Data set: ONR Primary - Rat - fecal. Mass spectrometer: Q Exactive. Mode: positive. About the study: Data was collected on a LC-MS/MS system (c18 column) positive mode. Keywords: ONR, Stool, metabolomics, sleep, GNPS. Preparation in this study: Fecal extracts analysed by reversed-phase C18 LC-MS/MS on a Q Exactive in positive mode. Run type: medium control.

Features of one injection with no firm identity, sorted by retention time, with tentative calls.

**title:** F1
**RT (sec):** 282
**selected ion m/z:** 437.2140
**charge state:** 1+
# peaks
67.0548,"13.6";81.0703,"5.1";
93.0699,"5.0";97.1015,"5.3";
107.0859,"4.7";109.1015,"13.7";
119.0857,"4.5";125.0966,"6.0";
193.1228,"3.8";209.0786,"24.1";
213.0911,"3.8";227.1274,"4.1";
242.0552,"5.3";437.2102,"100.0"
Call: Small ions: 125.0966 C8H13O+, 119.0857 C9H11+, 109.1015 C8H13+, 107.0859 C8H11+, 97.1015 C7H13+, 93.0699 C7H9+, 81.0703 C6H9+, 67.0548 C5H7+. No formula scored well. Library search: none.

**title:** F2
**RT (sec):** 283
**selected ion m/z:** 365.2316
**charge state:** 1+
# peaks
113.0960,"81.4" C7H13O+;141.0909,"37.4" C8H13O2+;
147.1166,"17.8" C11H15+;171.1167,"23.5" C13H15+;
173.1324,"52.1" C13H17+;185.1322,"21.5" C14H17+;
199.1480,"20.7" C15H19+;217.1227,"17.7" C14H17O2+;
241.1949,"38.9" C18H25+;259.2053,"26.2" C18H27O+;
269.1897,"25.5" C19H25O+;279.1585,"100.0" C16H23O4+;
287.2000,"93.8" C19H27O2+;365.2329,"42.7" C21H33O5+ (precursor)
Call: C21H33O5+; most likely C21H32O5 as [M+H]+. No structure assigned. (p = 0.81)

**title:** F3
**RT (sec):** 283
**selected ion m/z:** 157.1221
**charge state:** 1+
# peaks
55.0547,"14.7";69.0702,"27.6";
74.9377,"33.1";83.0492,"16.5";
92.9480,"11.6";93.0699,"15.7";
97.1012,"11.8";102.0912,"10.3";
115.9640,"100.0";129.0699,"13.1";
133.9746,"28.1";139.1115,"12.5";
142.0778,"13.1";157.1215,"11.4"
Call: Ion formula C9H17O2+; adduct and structure open. This scan alone may not settle the call. Some main peaks are unassigned, so the spectrum may be mixed.

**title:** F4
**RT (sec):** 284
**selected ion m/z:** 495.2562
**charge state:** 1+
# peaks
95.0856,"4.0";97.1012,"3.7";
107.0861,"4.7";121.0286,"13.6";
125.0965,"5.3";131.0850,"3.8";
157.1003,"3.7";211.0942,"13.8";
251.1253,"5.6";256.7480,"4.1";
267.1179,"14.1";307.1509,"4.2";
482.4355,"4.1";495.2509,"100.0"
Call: Small ions: 131.0850 C10H11+, 125.0965 C8H13O+, 107.0861 C8H11+, 97.1012 C7H13+, 95.0856 C7H11+. No formula scored well. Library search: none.

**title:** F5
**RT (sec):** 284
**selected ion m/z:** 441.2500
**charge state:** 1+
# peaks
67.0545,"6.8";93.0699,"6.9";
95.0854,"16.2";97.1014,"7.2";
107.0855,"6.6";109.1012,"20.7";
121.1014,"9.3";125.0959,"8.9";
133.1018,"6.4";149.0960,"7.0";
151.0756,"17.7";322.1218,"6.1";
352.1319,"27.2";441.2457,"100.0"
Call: Small ions: 151.0756 C9H11O2+, 149.0960 C10H13O+, 125.0959 C8H13O+, 121.1014 C9H13+, 109.1012 C8H13+, 107.0855 C8H11+, 97.1014 C7H13+, 95.0854 C7H11+, 93.0699 C7H9+, 67.0545 C5H7+. No formula scored well. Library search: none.

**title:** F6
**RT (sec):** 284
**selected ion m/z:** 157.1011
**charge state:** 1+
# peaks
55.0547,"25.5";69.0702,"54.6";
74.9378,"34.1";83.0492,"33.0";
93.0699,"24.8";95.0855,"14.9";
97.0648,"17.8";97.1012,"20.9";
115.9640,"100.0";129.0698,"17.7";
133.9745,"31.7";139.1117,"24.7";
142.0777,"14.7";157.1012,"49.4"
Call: Ion formula probably C12H13+. May be an in-source fragment.

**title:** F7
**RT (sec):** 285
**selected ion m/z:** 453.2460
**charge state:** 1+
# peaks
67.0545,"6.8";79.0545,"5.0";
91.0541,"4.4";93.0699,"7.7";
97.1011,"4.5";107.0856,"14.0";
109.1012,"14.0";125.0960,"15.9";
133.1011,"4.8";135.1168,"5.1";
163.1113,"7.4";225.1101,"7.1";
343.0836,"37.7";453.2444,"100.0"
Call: Small ions: 163.1113 C11H15O+, 135.1168 C10H15+, 133.1011 C10H13+, 125.0960 C8H13O+, 109.1012 C8H13+, 107.0856 C8H11+, 97.1011 C7H13+, 93.0699 C7H9+, 91.0541 C7H7+, 79.0545 C6H7+, 67.0545 C5H7+. No formula scored well. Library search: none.

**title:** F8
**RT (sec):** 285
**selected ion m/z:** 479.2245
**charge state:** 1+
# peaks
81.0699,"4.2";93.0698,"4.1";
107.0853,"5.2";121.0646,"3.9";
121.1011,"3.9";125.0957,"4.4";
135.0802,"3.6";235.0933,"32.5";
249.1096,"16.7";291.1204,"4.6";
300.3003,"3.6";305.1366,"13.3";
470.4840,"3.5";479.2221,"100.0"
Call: Tentative formulas, best first: C23H36NaO9+, score 0.62. The first would be C23H36O9 as [M+Na]+. Under C23H36NaO9+: fragment formulas: 305.1366 C15H22NaO5+, 291.1204 C14H20NaO5+, 249.1096 C12H18NaO4+, 235.0933 C11H16NaO4+, 135.0802 C9H11O+, 125.0957 C8H13O+, 121.1011 C9H13+, 121.0646 C8H9O+, 107.0853 C8H11+, 93.0698 C7H9+, 81.0699 C6H9+. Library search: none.

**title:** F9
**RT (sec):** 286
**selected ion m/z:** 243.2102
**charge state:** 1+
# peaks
91.0541,"30.1" C7H7+;95.0854,"12.0" C7H11+;
105.0334,"45.2";105.0696,"9.6" C8H9+;
131.0854,"12.5" C10H11+;157.1012,"9.6" C12H13+;
159.1167,"34.6" C12H15+;161.1323,"12.1" C12H17+;
173.1324,"13.5" C13H17+;183.1168,"9.1";
187.1474,"9.8" C14H19+;197.1320,"24.0";
225.1640,"10.3";243.2104,"100.0" C18H27+ (precursor)
Call: Ion formula probably C18H27+. (p = 0.78)

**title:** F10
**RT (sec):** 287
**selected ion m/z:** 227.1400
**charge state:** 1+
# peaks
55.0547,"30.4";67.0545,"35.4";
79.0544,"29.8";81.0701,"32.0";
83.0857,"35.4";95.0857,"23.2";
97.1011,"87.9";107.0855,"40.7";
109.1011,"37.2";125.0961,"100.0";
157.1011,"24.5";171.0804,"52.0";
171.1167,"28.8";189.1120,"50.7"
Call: Small ions: 171.1167 C13H15+, 157.1011 C12H13+, 125.0961 C8H13O+, 109.1011 C8H13+, 107.0855 C8H11+, 97.1011 C7H13+, 95.0857 C7H11+, 83.0857 C6H11+, 81.0701 C6H9+, 79.0544 C6H7+, 67.0545 C5H7+, 55.0547 C4H7+. No formula scored well. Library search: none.

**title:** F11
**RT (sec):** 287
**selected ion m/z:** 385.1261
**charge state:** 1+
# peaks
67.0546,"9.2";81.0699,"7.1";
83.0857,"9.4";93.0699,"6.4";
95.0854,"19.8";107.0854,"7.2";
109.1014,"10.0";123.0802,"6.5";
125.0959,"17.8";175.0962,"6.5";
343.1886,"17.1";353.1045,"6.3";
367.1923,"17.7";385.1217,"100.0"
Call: Small ions: 125.0959 C8H13O+, 123.0802 C8H11O+, 109.1014 C8H13+, 107.0854 C8H11+, 95.0854 C7H11+, 93.0699 C7H9+, 83.0857 C6H11+, 81.0699 C6H9+, 67.0546 C5H7+. No formula scored well. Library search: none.

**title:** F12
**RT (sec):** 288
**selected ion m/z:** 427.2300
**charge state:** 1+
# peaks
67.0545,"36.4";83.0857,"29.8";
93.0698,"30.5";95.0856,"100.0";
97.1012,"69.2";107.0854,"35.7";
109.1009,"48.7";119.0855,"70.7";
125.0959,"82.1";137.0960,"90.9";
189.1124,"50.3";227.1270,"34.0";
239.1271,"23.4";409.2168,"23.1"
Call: Small ions: 137.0960 C9H13O+, 125.0959 C8H13O+, 119.0855 C9H11+, 109.1009 C8H13+, 107.0854 C8H11+, 97.1012 C7H13+, 95.0856 C7H11+, 93.0698 C7H9+, 83.0857 C6H11+, 67.0545 C5H7+. Tentative formulas, best first: C20H36NaO8+, score 0.34. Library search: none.

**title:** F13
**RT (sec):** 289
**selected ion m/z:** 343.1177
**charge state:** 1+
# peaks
81.0703,"14.6" C6H9+;95.0858,"14.4" C7H11+;
107.0859,"14.2" C8H11+;121.0284,"100.0" C7H5O2+;
121.1016,"11.5" C9H13+;131.0493,"26.3" C9H7O+;
133.1017,"12.3" C10H13+;191.0704,"24.1" C11H11O3+;
285.1124,"12.5" C17H17O4+;295.0975,"12.9";
299.1645,"15.3";313.1062,"98.4" C18H17O5+;
314.1138,"16.6" C18H18O5+•;327.1586,"12.9"
Call: Ion formula probably C19H19O6+. (p = 0.56)

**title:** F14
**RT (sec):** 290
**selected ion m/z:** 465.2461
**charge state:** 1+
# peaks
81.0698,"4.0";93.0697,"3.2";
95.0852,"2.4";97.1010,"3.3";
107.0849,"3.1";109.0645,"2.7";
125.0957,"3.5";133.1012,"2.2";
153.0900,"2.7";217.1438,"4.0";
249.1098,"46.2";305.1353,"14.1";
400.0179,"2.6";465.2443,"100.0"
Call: Small ions: 125.0957 C8H13O+, 109.0645 C7H9O+, 107.0849 C8H11+, 97.1010 C7H13+, 95.0852 C7H11+, 93.0697 C7H9+, 81.0698 C6H9+. No formula scored well. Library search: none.

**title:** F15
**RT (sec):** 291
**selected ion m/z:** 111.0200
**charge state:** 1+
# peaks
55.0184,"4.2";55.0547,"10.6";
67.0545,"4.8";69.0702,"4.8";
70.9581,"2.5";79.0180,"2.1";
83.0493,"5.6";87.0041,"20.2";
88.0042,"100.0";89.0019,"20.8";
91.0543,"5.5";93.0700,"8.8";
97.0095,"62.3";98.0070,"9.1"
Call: No formula scored well. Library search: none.
